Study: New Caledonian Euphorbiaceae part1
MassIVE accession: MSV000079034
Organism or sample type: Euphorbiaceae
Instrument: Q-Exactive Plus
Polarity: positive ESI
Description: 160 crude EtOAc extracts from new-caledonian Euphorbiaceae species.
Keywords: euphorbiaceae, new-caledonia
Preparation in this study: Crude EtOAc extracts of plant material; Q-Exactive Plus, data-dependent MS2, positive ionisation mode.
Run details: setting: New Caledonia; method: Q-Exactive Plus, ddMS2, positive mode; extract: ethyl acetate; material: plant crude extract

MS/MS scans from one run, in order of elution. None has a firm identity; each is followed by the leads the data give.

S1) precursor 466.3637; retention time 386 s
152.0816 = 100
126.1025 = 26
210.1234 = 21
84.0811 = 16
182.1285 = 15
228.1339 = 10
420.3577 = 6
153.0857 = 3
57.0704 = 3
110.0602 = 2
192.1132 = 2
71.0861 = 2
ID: Low-mass fragments fit 152.0816 C7H10N3O+, 84.0811 C5H10N+. Possible markers: 84.0811 (lysine or pipecolate immonium). Formula: undetermined. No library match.

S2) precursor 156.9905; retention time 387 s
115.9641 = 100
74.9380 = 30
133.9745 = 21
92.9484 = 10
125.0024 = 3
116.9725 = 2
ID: Likely inorganic or metal-containing ion. Estimated probability 0.80.

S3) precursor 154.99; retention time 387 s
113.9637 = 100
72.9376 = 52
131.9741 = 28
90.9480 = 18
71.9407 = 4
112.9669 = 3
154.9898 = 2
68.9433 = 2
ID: Likely inorganic or metal-containing ion. Estimated probability 0.80.

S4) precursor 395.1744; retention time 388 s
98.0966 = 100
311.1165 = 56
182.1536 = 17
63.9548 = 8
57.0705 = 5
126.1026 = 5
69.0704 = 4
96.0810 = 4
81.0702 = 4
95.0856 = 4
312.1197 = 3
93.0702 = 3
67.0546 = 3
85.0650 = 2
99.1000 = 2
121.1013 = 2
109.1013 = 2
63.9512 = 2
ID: Low-mass fragments fit 98.0966 C6H12N+. Formula: undetermined. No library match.

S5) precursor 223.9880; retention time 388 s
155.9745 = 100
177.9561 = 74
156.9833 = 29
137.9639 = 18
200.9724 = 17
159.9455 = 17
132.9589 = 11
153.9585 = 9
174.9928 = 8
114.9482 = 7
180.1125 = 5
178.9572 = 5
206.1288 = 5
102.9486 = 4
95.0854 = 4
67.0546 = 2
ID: Likely inorganic or metal-containing ion. Estimated probability 0.80.

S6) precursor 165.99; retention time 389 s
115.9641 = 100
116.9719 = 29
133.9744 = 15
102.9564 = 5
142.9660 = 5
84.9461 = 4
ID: Likely inorganic or metal-containing ion. Estimated probability 0.80.

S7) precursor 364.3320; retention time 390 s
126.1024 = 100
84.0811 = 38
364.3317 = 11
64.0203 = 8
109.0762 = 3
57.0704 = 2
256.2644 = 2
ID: Low-mass fragments fit 84.0811 C5H10N+. Possible markers: 84.0811 (lysine or pipecolate immonium). Formula: undetermined. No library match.

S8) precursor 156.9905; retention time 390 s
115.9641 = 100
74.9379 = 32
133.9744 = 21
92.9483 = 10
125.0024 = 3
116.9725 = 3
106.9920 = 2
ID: Likely inorganic or metal-containing ion. Estimated probability 0.80.

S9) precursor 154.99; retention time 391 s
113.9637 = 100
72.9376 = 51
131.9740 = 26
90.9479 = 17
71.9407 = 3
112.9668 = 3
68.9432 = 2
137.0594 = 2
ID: Likely inorganic or metal-containing ion. Estimated probability 0.80.

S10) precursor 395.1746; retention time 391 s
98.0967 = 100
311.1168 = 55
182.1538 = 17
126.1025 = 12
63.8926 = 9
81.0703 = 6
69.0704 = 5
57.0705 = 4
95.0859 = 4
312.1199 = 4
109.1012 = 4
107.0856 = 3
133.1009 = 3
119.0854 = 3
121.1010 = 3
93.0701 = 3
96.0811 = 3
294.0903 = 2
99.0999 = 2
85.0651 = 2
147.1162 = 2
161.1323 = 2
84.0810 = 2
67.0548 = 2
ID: Low-mass fragments fit 98.0967 C6H12N+, 81.0703 C6H9+. Formula: undetermined. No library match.

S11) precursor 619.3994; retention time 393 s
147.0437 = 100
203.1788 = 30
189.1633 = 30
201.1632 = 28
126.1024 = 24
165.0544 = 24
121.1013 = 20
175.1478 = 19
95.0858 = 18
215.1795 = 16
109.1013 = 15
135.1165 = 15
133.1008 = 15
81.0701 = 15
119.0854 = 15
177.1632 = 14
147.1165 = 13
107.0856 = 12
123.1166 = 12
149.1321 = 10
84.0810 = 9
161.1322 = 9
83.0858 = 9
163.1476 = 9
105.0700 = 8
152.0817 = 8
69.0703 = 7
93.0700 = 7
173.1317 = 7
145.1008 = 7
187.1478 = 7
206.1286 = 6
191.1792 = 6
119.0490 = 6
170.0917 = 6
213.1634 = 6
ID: Low-mass fragments fit 163.1476 C12H19+, 161.1322 C12H17+, 152.0817 C7H10N3O+, 149.1321 C11H17+, 147.1165 C11H15+, 145.1008 C11H13+, 135.1165 C10H15+, 133.1008 C10H13+, 123.1166 C9H15+, 121.1013 C9H13+, 119.0854 C9H11+, 109.1013 C8H13+, 107.0856 C8H11+, 105.0700 C8H9+, 95.0858 C7H11+, 93.0700 C7H9+, 84.0810 C5H10N+, 83.0858 C6H11+, 81.0701 C6H9+, 69.0703 C5H9+. Formula: undetermined. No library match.

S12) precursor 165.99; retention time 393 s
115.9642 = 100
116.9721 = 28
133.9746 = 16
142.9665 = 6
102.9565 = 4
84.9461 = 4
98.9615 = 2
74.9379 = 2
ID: Likely inorganic or metal-containing ion. Estimated probability 0.80.

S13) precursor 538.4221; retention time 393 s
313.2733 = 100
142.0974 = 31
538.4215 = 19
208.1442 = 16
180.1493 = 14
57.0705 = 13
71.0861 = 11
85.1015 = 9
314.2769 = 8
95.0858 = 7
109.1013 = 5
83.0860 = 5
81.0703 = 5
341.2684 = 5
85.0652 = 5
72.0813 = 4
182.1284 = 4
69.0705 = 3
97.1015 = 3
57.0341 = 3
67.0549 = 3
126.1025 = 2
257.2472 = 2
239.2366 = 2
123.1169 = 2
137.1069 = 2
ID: Low-mass fragments fit 142.0974 C6H12N3O+, 109.1013 C8H13+, 95.0858 C7H11+, 85.1015 C6H13+, 83.0860 C6H11+, 71.0861 C5H11+, 57.0705 C4H9+. Formula: undetermined. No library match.

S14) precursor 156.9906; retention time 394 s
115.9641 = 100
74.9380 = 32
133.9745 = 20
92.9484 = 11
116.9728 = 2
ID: Likely inorganic or metal-containing ion. Estimated probability 0.80.

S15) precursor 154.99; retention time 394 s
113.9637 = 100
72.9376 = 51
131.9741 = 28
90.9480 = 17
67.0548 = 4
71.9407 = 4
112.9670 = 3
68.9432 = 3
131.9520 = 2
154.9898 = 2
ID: Likely inorganic or metal-containing ion. Estimated probability 0.80.

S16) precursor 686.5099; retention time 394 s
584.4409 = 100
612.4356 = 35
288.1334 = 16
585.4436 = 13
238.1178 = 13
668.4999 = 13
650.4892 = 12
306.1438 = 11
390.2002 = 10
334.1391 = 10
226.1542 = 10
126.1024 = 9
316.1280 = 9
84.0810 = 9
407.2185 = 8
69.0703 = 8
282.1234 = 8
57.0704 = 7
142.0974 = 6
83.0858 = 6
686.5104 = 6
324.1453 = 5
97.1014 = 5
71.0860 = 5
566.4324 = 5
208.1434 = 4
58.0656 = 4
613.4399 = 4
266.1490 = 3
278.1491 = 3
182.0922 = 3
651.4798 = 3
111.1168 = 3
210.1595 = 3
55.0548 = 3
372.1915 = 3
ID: Low-mass fragments fit 142.0974 C6H12N3O+, 97.1014 C7H13+, 84.0810 C5H10N+, 83.0858 C6H11+, 69.0703 C5H9+, 57.0704 C4H9+. Formula: undetermined. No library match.
